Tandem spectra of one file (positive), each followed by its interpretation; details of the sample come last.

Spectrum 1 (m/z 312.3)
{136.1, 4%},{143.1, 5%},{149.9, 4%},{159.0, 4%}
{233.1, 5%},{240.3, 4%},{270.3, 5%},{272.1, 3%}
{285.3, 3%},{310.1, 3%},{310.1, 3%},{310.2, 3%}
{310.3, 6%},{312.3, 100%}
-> Ion formula C20H42NO+; adduct and structure open. A better scan would help confirm this. RT = 565 s

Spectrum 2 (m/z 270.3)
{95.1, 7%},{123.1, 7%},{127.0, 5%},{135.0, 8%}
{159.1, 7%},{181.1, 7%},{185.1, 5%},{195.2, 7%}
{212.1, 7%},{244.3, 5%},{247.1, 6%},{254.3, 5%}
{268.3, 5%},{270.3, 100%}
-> Best ion formula, uncertain: C17H36NO+. A better scan would help confirm this. RT = 562 s

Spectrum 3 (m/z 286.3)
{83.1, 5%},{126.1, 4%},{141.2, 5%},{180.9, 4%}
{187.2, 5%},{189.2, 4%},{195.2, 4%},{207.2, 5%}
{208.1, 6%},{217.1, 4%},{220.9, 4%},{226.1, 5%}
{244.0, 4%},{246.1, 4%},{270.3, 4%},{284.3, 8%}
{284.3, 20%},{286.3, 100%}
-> Ion formula C18H40NO+; adduct and structure open. A better scan would help confirm this. RT = 427 s

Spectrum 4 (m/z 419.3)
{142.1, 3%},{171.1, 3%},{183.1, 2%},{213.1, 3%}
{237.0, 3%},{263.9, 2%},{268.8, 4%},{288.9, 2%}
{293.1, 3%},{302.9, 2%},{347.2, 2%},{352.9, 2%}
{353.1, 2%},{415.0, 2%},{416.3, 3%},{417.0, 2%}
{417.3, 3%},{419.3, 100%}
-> Ion formula C23H40NaO5+; adduct and structure open. This ion alone may not settle the call. RT = 383 s

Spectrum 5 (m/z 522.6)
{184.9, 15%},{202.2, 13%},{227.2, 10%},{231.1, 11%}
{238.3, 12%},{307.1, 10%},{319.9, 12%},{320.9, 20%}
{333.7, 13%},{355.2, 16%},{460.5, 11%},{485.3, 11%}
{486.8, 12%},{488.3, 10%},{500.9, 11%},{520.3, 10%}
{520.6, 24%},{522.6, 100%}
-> Best ion formula, uncertain: C36H76N+. RT = 595 s

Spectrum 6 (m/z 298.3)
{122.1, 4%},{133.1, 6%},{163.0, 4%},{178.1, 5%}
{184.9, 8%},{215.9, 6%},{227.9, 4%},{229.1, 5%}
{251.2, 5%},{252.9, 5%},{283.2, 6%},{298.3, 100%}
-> Best ion formula, uncertain: C19H40NO+. RT = 620 s

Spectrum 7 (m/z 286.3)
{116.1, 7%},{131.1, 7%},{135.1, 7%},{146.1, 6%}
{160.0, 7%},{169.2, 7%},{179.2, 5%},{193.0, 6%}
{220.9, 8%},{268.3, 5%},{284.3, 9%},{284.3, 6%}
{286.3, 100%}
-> Best ion formula, uncertain: C18H40NO+. A better scan would help confirm this. RT = 489 s

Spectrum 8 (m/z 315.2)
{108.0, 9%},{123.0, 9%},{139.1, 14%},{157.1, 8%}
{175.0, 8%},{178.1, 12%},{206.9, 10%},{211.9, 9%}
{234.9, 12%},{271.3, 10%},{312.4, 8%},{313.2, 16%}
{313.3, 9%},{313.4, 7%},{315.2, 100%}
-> Best ion formula, uncertain: C14H32N2NaO4+. This ion alone may not settle the call. RT = 448 s

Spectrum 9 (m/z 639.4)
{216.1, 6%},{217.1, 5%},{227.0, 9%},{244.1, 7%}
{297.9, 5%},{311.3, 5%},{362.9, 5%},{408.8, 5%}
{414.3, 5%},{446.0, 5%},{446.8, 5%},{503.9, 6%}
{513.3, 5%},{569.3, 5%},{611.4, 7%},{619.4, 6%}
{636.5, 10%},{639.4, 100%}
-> Best ion formula, uncertain: C33H60NaO10+. This ion alone may not settle the call. RT = 371 s

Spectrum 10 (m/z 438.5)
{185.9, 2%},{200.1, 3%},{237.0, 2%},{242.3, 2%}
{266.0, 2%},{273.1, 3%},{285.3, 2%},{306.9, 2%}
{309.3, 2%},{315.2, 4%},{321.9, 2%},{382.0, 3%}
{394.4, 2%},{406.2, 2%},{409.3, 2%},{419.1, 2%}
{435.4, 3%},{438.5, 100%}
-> Best ion formula, uncertain: C30H64N+. A better scan would help confirm this. RT = 636 s

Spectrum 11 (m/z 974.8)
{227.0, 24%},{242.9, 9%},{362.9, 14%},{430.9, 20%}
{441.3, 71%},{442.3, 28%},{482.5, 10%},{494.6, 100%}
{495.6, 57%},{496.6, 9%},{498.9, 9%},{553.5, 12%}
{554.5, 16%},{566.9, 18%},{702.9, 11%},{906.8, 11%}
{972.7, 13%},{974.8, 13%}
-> Best ion formula, uncertain: C63H108NO6+. RT = 639 s

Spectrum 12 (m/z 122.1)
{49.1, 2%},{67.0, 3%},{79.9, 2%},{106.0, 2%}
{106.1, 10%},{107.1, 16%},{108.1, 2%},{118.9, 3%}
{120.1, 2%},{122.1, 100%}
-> Tentatively N,N-Dimethylaniline, CN(C)c1ccccc1 (C8H11N, [M+H]+). RT = 546 s.
Chance of each structure for C8H11N [M+H]+: N,N-Dimethylaniline, CN(C)c1ccccc1 0.61 | 2,4,6-Trimethylpyridine, Cc1cc(C)nc(C)c1 0.08 | (2,6-dimethylcyclohexa-2,5-dien-1-ylidene)azanide, CC1=CCC=C(C)C1=N 0.04 | none of these 0.27

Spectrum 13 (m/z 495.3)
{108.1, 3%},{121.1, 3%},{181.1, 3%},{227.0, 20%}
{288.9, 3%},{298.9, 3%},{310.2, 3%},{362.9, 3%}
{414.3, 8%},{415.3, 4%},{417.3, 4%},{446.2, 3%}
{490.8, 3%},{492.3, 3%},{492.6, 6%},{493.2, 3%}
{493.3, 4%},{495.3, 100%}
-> Ion formula C29H45NaO3P+; adduct and structure open. This ion alone may not settle the call. RT = 599 s

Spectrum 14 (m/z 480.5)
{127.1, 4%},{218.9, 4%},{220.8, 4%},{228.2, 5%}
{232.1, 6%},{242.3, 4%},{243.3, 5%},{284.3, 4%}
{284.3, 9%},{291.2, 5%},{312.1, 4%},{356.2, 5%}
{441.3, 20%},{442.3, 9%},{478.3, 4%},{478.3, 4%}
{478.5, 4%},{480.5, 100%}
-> Best ion formula, uncertain: C33H70N+. A better scan would help confirm this. RT = 626 s

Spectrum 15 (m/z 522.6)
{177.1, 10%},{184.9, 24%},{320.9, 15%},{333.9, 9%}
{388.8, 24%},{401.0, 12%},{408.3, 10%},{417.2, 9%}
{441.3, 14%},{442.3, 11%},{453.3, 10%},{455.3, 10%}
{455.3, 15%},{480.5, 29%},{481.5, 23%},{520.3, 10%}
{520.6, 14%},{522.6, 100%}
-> Best ion formula, uncertain: C36H76N+. A better scan would help confirm this. RT = 642 s

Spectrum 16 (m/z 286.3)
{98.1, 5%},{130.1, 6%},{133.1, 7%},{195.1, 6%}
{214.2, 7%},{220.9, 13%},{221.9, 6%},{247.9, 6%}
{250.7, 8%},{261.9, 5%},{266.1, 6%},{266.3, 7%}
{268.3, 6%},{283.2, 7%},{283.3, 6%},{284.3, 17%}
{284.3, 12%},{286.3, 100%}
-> Best ion formula, uncertain: C18H40NO+. A better scan would help confirm this. RT = 519 s

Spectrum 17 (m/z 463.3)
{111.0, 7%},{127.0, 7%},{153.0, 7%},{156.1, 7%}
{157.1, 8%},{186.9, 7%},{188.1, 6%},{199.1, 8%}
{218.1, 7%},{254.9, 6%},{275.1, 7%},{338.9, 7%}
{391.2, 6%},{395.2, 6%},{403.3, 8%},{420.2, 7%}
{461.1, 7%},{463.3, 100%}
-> Best ion formula, uncertain: C25H44NaO6+. This ion alone may not settle the call. RT = 379 s

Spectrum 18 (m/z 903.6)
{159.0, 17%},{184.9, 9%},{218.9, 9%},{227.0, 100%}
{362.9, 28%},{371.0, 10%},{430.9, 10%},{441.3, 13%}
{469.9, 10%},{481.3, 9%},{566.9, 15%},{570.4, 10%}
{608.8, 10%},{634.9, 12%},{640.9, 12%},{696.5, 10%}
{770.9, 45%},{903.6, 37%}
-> Best ion formula, uncertain: C55H75N4O7+. A better scan would help confirm this. RT = 647 s

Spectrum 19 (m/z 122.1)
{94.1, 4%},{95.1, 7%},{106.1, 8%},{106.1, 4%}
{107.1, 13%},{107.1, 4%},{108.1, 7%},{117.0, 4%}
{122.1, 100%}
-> C8H12N+; most likely C8H11N as [M+H]+. No structure assigned. RT = 388 s

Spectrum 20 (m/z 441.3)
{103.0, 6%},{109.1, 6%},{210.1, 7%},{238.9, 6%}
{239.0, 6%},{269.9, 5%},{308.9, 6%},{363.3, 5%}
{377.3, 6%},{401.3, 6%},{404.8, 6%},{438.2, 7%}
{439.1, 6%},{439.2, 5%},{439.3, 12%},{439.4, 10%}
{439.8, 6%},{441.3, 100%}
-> Best ion formula, uncertain: C26H42NaO4+. A better scan would help confirm this. RT = 625 s

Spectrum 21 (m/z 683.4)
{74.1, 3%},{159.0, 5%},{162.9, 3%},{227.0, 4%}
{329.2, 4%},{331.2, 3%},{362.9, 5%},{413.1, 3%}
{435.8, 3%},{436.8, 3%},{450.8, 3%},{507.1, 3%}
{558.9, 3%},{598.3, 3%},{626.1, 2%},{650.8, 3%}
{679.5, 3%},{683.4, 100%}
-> Best ion formula, uncertain: C35H64NaO11+. This ion alone may not settle the call. RT = 371 s

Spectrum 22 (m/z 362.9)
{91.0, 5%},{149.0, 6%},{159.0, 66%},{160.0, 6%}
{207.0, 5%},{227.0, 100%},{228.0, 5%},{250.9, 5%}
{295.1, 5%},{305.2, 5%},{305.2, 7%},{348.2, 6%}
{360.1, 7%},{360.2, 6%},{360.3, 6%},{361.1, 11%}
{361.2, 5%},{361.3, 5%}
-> Reads as inorganic or metal-containing ion. RT = 647 s

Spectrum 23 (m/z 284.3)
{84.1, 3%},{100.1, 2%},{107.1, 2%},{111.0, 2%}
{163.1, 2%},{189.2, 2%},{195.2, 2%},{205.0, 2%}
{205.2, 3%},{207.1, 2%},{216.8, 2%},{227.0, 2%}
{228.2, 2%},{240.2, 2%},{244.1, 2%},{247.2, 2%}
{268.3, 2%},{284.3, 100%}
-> Best ion formula, uncertain: C18H38NO+. RT = 529 s

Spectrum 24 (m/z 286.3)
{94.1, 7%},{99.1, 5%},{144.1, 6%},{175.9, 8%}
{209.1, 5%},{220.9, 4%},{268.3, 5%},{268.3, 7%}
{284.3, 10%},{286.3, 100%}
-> Best ion formula, uncertain: C18H40NO+. RT = 552 s

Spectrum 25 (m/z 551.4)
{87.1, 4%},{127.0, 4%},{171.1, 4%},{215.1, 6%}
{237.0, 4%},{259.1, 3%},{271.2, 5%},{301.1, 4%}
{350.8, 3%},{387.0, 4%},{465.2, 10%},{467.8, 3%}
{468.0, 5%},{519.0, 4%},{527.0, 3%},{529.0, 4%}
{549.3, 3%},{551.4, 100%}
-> Best ion formula, uncertain: C29H52NaO8+. This ion alone may not settle the call. RT = 377 s

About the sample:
Source: Cyanobacteria
Mass spectrometer: maXis
Preparation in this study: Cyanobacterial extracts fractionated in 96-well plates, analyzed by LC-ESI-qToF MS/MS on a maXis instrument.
Method: LC-ESI-qToF MS/MS, maXis
Study: Cyanobacteria
Accession: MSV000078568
